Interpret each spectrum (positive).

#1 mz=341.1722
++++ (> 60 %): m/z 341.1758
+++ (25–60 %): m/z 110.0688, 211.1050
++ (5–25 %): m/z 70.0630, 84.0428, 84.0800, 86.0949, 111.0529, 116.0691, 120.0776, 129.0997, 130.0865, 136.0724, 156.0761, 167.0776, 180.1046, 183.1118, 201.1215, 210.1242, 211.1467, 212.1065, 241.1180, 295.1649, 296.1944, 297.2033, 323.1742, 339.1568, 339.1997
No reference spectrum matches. No confident formula. Precursor loses CH2O2 to 295.1649. By mass alone: 130.0865 C6H12NO2+, 116.0691 C5H10NO2+, 86.0949 C5H12N+, 84.0800 C5H10N+, 70.0630 C4H8N+. Possible markers: 86.0949 (leucine or isoleucine immonium), 84.0800 (lysine or pipecolate immonium). Retention 47 s.

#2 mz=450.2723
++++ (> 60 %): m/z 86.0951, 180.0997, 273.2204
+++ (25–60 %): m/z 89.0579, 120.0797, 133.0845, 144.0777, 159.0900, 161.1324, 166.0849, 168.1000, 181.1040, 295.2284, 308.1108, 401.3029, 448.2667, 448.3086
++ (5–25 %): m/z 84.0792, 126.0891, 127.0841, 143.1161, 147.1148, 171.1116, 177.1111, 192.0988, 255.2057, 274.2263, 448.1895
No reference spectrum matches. No confident formula. By mass alone: 89.0579 C4H9O2+, 86.0951 C5H12N+, 84.0792 C5H10N+. Possible markers: 89.0579 (polyethylene glycol unit), 86.0951 (leucine or isoleucine immonium), 84.0792 (lysine or pipecolate immonium). Retention 206 s.

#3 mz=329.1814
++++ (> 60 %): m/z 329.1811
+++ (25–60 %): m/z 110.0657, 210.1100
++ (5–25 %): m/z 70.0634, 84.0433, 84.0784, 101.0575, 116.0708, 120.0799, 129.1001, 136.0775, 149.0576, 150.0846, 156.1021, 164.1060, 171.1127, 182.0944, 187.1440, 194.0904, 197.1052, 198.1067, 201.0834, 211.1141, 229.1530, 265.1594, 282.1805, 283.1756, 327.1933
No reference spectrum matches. No confident formula. Precursor loses CH2O2 to 283.1756. By mass alone: 120.0799 C8H10N+, 116.0708 C5H10NO2+, 84.0784 C5H10N+, 70.0634 C4H8N+. Possible markers: 120.0799 (phenylalanine immonium), 84.0784 (lysine or pipecolate immonium). Retention 89 s.

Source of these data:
Species: Homo sapiens
Mass spectrometer: maXis
Study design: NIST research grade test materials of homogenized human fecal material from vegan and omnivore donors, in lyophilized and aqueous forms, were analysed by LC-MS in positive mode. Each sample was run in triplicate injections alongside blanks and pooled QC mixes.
Sample metadata: material: homogenized human fecal material; method: positive polarity, maXis Q-TOF
Title: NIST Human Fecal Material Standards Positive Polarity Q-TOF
